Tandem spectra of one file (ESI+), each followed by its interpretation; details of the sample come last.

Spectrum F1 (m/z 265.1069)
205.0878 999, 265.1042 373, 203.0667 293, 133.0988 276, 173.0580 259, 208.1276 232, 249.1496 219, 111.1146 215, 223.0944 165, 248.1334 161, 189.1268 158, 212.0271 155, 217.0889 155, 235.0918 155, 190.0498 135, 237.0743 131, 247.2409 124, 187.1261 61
Tentative composition C14H17O5+. RT = 3.6 min

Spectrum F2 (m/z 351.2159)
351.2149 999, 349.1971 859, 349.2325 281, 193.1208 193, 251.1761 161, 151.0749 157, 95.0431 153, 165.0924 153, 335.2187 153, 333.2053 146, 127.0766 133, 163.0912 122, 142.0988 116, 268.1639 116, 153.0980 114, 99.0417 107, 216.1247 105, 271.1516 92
Tentative composition C20H31O5+. A better scan would help confirm this. RT = 3.6 min

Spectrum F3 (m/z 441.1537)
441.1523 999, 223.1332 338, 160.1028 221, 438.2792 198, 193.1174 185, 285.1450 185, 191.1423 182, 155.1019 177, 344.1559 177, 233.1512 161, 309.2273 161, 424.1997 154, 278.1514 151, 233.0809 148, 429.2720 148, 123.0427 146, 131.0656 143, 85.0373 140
Tentative composition C22H26NaO8+. A better scan would help confirm this. RT = 3.6 min

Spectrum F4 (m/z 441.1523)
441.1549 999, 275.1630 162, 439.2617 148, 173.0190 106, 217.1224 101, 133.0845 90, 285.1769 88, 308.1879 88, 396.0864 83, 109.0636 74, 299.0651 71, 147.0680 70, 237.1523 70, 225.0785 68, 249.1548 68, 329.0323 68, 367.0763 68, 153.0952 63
Tentative composition C22H26NaO8+. A better scan would help confirm this. RT = 3.6 min

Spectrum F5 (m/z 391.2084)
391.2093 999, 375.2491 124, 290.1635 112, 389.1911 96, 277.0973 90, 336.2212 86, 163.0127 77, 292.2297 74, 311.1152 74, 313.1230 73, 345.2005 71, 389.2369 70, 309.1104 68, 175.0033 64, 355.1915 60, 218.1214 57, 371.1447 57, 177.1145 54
Tentative composition C20H32NaO6+. A better scan would help confirm this. RT = 3.6 min

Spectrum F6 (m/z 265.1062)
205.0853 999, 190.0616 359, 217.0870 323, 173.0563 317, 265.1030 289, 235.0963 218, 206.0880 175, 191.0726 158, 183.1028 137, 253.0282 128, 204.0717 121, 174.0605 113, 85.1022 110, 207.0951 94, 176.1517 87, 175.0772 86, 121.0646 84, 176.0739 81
Ion formula C14H17O5+; adduct and structure open. A better scan would help confirm this. RT = 3.6 min.
Fragment ions: m/z 85.1022 C6H13+ loss of C8H4O5; m/z 121.0646 C8H9O+ loss of C6H8O4; m/z 183.1028 C10H15O3+ loss of C4H2O2; m/z 205.0853 C12H13O3+ loss of C2H4O2; m/z 217.0870 C13H13O3+ loss of CH4O2; m/z 235.0963 C13H15O4+ loss of CH2O
Possible structures for C14H16O5 [M+H]+ (probability): 0.12 COC(=O)C1=C(O)CCc2c1ccc(OC)c2OC; 0.03 2-(3,4-dimethoxyphenyl)-4-methoxy-2,3-dihydropyran-6-one, COC1=CC(=O)OC(c2ccc(OC)c(OC)c2)C1; 0.85 something else

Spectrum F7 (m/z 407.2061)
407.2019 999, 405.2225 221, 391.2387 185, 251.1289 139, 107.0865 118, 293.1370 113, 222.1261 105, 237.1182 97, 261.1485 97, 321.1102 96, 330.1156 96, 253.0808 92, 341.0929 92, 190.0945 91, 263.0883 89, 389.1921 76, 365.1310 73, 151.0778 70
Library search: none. No confident formula. Mass differences fit C6H10O4 to 261.1485. Fragments with one fitting formula: 107.0865 C8H11+. RT = 3.7 min

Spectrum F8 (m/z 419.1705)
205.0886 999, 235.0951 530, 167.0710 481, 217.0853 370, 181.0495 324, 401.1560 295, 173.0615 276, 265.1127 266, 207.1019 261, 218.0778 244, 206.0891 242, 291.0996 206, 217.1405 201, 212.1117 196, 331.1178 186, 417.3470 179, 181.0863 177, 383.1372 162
Ion formula C22H27O8+; adduct and structure open. RT = 3.7 min

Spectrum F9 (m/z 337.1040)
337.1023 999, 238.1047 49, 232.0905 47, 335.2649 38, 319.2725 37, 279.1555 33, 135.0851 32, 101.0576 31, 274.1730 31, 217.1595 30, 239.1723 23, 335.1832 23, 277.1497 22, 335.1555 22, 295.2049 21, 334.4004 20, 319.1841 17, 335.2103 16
Tentative composition C18H18NaO5+. This ion alone may not settle the call. RT = 3.7 min

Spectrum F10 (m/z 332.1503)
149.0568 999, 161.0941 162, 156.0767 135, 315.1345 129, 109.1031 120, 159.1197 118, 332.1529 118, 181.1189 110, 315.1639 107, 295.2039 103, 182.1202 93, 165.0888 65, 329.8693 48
Tentative composition C18H22NO5+. A better scan would help confirm this. Much of the strong signal is not assigned to this ion. RT = 3.7 min

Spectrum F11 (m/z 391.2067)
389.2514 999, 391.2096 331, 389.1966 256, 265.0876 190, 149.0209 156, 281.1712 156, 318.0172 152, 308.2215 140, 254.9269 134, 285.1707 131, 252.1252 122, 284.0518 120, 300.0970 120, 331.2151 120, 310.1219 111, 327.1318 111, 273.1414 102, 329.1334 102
Tentative composition C20H32NaO6+. A better scan would help confirm this. Much of the strong signal is not assigned to this ion. RT = 3.7 min

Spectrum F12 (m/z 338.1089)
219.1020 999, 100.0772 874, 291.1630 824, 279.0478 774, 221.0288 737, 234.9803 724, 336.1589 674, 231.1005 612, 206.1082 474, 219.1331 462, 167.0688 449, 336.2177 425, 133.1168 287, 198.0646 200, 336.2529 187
Tentative composition C13H16N5O6+. RT = 3.7 min

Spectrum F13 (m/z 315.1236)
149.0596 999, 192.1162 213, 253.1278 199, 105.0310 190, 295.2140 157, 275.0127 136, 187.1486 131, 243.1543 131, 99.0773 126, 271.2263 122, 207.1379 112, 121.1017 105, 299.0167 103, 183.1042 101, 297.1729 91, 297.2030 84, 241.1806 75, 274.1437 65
[M+H]+ of C18H18O5; best candidate, uncertain: Diethylene glycol dibenzoate, O=C(OCCOCCOC(=O)c1ccccc1)c1ccccc1. RT = 3.9 min

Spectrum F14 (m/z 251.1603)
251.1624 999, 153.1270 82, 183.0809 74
Tentative composition C13H24NaO3+. A better scan would help confirm this. RT = 3.9 min.
Fragment ions: m/z 153.1270 C10H17O+ loss of C3H7NaO2; m/z 251.1624 C13H24NaO3+ precursor

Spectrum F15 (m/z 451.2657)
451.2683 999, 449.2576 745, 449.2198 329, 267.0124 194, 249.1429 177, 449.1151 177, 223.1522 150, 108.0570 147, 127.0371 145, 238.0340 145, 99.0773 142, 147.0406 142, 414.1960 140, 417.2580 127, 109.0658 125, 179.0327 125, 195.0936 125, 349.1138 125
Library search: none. No confident formula. Fragments with one fitting formula: 109.0658 C7H9O+. RT = 3.9 min

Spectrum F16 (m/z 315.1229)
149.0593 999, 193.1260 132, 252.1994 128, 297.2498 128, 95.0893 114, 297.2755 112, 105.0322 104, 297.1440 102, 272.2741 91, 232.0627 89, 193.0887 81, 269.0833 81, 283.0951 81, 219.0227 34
Tentative composition C18H19O5+. RT = 3.9 min.
Fragment ions: m/z 105.0322 C7H5O+; m/z 149.0593 C9H9O2+ loss of C9H10O3; m/z 283.0951 C17H15O4+ loss of CH4O
Possible structures for C18H18O5 [M+H]+ (probability): 0.43 Diethylene glycol dibenzoate, O=C(OCCOCCOC(=O)c1ccccc1)c1ccccc1; 0.57 something else

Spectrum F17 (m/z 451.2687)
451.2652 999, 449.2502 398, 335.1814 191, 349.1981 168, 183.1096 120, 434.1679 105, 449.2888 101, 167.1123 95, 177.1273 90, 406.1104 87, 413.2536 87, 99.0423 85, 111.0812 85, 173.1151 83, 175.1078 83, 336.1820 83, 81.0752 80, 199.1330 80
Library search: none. No confident formula. Fragments with one fitting formula: 111.0812 C7H11O+. RT = 4.0 min

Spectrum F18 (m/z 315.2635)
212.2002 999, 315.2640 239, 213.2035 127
[M+H]+ of C17H34N2O3; best candidate, uncertain: 2-[3-(decanoylamino)propyl-dimethylazaniumyl]acetate, CCCCCCCCCC(=O)NCCC[N+](C)(C)CC(=O)[O-]. RT = 4.0 min.
Fragment ions: m/z 212.2002 C13H26NO+ loss of C4H9NO2; m/z 315.2640 C17H35N2O3+ precursor
Possible structures for C17H34N2O3 [M+H]+ (probability): 0.54 2-[3-(decanoylamino)propyl-dimethylazaniumyl]acetate, CCCCCCCCCC(=O)NCCC[N+](C)(C)CC(=O)[O-]; 0.46 something else

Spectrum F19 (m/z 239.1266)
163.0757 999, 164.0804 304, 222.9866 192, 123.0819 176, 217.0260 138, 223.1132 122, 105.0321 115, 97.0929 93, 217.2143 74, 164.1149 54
Likely formula C13H18O4 ([M+H]+, ion C13H19O4+). A better scan would help confirm this. RT = 4.0 min.
Fragment ions: m/z 105.0321 C7H5O+ loss of C6H14O3; m/z 163.0757 C10H11O2+ loss of C3H8O2
Possible structures for C13H18O4 [M+H]+ (probability): 0.17 1-(2-hydroxypropoxy)propan-2-yl benzoate, CC(O)COCC(C)OC(=O)c1ccccc1; 0.08 1-(1-hydroxypropan-2-yloxy)propan-2-yl benzoate, CC(CO)OCC(C)OC(=O)c1ccccc1; 0.08 2-(2-hydroxypropoxy)propyl benzoate, CC(O)COC(C)COC(=O)c1ccccc1; 0.05 3-(3-hydroxypropoxy)propyl benzoate, O=C(OCCCOCCCO)c1ccccc1; 0.04 2-(1-hydroxypropan-2-yloxy)propyl benzoate, CC(CO)OC(C)COC(=O)c1ccccc1; 0.58 something else

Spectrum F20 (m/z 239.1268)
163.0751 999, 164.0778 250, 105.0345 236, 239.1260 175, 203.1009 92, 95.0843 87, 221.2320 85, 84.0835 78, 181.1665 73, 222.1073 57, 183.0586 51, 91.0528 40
Likely formula C13H18O4 ([M+H]+, ion C13H19O4+). A better scan would help confirm this. RT = 4.0 min.
Fragment ions: m/z 91.0528 C7H7+ loss of C6H12O4; m/z 95.0843 C7H11+ loss of C6H8O4; m/z 105.0345 C7H5O+ loss of C6H14O3; m/z 163.0751 C10H11O2+ loss of C3H8O2; m/z 239.1260 C13H19O4+ precursor
Possible structures for C13H18O4 [M+H]+ (probability): 0.17 1-(2-hydroxypropoxy)propan-2-yl benzoate, CC(O)COCC(C)OC(=O)c1ccccc1; 0.08 1-(1-hydroxypropan-2-yloxy)propan-2-yl benzoate, CC(CO)OCC(C)OC(=O)c1ccccc1; 0.08 2-(2-hydroxypropoxy)propyl benzoate, CC(O)COC(C)COC(=O)c1ccccc1; 0.05 3-(3-hydroxypropoxy)propyl benzoate, O=C(OCCCOCCCO)c1ccccc1; 0.04 2-(1-hydroxypropan-2-yloxy)propyl benzoate, CC(CO)OC(C)COC(=O)c1ccccc1; 0.58 something else

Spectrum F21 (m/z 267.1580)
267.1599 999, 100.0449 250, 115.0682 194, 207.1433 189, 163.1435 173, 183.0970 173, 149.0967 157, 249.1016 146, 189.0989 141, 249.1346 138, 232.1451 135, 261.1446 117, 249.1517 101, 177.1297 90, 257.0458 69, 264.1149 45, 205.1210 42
Tentative composition C15H23O4+. RT = 4.1 min

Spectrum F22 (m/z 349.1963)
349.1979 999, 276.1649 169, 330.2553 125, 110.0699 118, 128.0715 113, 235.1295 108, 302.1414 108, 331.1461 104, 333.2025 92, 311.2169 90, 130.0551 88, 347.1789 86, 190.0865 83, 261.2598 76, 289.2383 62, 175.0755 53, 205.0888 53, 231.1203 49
Tentative composition C18H30NaO5+. A better scan would help confirm this. RT = 4.1 min

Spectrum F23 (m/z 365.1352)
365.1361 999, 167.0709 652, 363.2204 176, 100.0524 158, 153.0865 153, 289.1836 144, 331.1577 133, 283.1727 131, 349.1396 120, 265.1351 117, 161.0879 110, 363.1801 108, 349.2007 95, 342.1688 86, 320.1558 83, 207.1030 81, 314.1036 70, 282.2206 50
Tentative composition C20H22NaO5+. This ion alone may not settle the call. RT = 4.1 min

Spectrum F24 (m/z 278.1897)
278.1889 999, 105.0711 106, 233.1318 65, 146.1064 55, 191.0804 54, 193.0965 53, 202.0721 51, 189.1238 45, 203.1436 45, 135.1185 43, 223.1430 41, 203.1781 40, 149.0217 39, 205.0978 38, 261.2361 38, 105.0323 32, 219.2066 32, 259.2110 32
Tentative composition C20H24N+. RT = 4.1 min

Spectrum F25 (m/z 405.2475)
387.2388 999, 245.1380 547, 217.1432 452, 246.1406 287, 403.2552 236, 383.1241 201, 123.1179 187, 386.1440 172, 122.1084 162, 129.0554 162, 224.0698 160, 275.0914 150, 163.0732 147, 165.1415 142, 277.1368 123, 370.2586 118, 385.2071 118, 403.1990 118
Tentative composition C20H37O8+. RT = 4.1 min.
Fragment ions: m/z 123.1179 C9H15+; m/z 129.0554 C6H9O3+; m/z 217.1432 C11H21O4+ loss of C9H16O4; m/z 245.1380 C12H21O5+ loss of C8H16O3; m/z 387.2388 C20H35O7+ loss of H2O

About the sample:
Organism or sample type: Homo sapiens
Mass spectrometer: maXis
Preparation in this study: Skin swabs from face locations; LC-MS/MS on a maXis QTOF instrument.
This injection: time: day 1, 0 hours after first use; material: facial skin swab; treatment: Colgate facial cleanser
Project: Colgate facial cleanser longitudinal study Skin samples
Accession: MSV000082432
